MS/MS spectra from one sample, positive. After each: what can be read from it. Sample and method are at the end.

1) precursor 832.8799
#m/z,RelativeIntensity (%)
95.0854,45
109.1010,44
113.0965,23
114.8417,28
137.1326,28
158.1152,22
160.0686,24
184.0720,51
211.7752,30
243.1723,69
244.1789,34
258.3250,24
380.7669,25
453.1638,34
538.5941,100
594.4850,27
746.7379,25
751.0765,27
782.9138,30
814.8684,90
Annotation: Precursor loses H2O to 814.8684. Low-mass fragments fit 137.1326 C10H17+, 113.0965 C7H13O+, 109.1010 C8H13+, 95.0854 C7H11+. No confident formula. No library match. Retention 72.7 min.

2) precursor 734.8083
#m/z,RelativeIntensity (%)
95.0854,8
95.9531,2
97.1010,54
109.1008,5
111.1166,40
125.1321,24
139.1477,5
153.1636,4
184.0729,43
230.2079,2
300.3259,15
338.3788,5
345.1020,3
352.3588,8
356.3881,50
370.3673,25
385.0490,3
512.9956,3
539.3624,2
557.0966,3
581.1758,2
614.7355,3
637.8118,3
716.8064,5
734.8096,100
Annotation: Low-mass fragments fit 153.1636 C11H21+, 139.1477 C10H19+, 125.1321 C9H17+, 111.1166 C8H15+, 109.1008 C8H13+, 97.1010 C7H13+, 95.0854 C7H11+. No confident formula. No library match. Retention 72.4 min.

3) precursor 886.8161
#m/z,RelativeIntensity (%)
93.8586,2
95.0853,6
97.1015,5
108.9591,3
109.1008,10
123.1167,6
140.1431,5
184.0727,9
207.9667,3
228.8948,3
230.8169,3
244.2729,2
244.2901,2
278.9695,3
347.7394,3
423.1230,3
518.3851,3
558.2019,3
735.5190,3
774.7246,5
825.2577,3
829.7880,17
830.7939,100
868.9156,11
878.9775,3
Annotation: Low-mass fragments fit 140.1431 C9H18N+, 123.1167 C9H15+, 109.1008 C8H13+, 95.0853 C7H11+. No confident formula. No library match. Retention 72.3 min.

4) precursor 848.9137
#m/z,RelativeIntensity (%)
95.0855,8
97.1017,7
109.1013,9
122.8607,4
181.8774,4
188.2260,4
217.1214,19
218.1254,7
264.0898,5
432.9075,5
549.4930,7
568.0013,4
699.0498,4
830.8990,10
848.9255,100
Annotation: Tentative composition C57H118NO2+. Retention 72.5 min.

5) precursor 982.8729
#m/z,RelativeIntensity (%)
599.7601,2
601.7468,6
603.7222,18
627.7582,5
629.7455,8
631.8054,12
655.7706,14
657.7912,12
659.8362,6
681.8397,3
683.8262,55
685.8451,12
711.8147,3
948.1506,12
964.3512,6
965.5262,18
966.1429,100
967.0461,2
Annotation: Tentative composition C63H116NO6+. Much of the strong signal is not assigned to this ion. Retention 72.4 min.

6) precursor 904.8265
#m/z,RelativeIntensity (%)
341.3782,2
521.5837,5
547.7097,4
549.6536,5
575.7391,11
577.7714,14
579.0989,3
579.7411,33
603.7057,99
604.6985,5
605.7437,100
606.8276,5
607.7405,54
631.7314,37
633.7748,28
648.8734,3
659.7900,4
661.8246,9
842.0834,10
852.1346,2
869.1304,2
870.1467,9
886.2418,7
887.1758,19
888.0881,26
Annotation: Tentative composition C57H110NO6+. A better scan would help confirm this. Retention 72.5 min.

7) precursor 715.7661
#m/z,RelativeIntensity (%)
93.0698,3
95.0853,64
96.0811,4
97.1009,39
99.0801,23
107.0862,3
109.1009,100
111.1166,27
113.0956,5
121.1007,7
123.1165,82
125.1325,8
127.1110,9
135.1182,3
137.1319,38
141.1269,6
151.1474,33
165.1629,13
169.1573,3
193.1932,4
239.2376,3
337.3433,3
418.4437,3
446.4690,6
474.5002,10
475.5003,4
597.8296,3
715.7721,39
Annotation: Low-mass fragments fit 165.1629 C12H21+, 151.1474 C11H19+, 137.1319 C10H17+, 123.1165 C9H15+, 111.1166 C8H15+, 109.1009 C8H13+, 97.1009 C7H13+, 95.0853 C7H11+. Formula candidates: C50H99O+, score 0.63. Top candidate: [M+H]+ of C50H98O. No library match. Retention 72.4 min.

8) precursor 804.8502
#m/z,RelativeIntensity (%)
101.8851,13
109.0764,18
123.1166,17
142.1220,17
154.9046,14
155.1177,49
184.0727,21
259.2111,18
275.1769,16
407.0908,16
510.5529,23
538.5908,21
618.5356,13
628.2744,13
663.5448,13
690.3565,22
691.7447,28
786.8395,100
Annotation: Precursor loses H2O to 786.8395. Low-mass fragments fit 123.1166 C9H15+, 109.0764 C6H9N2+. No confident formula. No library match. Retention 72.2 min.

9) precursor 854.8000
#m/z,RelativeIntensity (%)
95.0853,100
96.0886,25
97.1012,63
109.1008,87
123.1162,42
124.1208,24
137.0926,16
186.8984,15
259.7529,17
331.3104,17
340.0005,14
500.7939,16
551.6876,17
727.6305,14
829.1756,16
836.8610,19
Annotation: Low-mass fragments fit 123.1162 C9H15+, 109.1008 C8H13+, 97.1012 C7H13+, 95.0853 C7H11+. No confident formula. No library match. Retention 72.2 min.

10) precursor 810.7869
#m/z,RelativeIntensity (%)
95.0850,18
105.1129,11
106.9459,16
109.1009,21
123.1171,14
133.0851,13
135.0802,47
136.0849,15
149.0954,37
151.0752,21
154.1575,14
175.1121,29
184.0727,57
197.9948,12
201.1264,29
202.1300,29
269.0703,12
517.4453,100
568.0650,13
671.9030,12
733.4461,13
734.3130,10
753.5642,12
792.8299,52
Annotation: Low-mass fragments fit 154.1575 C10H20N+, 123.1171 C9H15+, 109.1009 C8H13+, 105.1129 C3H13N4+, 95.0850 C7H11+. No confident formula. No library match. Retention 72.6 min.

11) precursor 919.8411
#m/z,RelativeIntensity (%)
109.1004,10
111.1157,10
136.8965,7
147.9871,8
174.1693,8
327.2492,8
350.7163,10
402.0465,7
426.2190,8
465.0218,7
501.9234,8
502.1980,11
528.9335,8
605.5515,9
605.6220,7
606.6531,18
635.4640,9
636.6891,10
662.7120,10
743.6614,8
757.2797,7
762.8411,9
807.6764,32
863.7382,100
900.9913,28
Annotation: Low-mass fragments fit 111.1157 C8H15+, 109.1004 C8H13+. No confident formula. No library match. Retention 72.2 min.

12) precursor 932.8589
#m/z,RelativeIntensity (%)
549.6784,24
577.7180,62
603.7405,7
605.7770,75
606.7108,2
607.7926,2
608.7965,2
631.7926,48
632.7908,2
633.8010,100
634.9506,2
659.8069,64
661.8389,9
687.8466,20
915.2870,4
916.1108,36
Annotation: Tentative composition C59H114NO6+. Retention 72.7 min.

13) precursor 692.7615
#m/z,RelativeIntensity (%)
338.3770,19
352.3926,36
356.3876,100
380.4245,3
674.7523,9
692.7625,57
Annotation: Formula candidates: C47H98NO+, score 0.89. Top candidate: [M+H]+ of C47H97NO. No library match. Retention 72.7 min.

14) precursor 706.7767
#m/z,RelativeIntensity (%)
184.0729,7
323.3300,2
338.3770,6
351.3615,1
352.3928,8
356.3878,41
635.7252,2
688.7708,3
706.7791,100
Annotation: Formula candidates: C48H100NO+, score 0.69. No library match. Retention 72.4 min.

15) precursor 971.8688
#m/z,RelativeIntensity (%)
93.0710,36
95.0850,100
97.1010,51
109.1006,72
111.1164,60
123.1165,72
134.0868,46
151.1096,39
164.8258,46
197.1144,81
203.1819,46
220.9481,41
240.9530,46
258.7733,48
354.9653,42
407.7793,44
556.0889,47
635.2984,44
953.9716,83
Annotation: Tentative composition C61H115N2O6+. Another ion of the same compound would help confirm this. Retention 72.3 min.

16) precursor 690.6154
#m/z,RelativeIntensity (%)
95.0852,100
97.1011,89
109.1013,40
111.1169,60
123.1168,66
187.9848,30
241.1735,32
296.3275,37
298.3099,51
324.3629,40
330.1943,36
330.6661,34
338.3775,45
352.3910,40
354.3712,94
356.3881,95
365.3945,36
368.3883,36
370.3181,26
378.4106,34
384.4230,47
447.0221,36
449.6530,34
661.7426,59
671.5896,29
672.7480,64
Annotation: Tentative composition C47H80NO2+. Confidence 0.57. Retention 72.5 min.

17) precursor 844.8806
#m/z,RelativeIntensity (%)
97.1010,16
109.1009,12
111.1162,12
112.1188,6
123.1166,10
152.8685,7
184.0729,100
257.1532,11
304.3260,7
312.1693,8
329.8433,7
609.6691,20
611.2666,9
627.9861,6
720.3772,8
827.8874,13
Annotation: Low-mass fragments fit 123.1166 C9H15+, 111.1162 C8H15+, 109.1009 C8H13+, 97.1010 C7H13+. No confident formula. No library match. Retention 72.0 min.

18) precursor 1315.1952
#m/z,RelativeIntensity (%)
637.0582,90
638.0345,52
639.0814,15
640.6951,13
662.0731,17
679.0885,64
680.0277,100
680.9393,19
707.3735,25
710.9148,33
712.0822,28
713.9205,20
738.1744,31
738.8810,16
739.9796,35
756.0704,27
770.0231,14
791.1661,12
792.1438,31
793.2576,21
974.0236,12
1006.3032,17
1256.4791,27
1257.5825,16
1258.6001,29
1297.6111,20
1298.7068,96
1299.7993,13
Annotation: Tentative composition C90H156NO4+. Another ion of the same compound would help confirm this. Much of the strong signal is not assigned to this ion. Retention 72.8 min.

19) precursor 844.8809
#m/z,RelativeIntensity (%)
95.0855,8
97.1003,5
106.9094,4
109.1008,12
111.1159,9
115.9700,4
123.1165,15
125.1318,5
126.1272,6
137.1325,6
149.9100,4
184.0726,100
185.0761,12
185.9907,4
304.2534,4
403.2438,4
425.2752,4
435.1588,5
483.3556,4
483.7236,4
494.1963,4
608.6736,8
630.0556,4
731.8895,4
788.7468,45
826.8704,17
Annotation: Precursor loses H2O to 826.8704. Low-mass fragments fit 137.1325 C10H17+, 126.1272 C8H16N+, 123.1165 C9H15+, 111.1159 C8H15+, 109.1008 C8H13+, 97.1003 C7H13+, 95.0855 C7H11+. No confident formula. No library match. Retention 72.3 min.

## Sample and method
Source: Homo sapiens
Mass spectrometer: LTQ Orbitrap Velos
Time: 12 h
Material: primary human airway epithelial cells
Treatment: icMERS-CoV infection
Method: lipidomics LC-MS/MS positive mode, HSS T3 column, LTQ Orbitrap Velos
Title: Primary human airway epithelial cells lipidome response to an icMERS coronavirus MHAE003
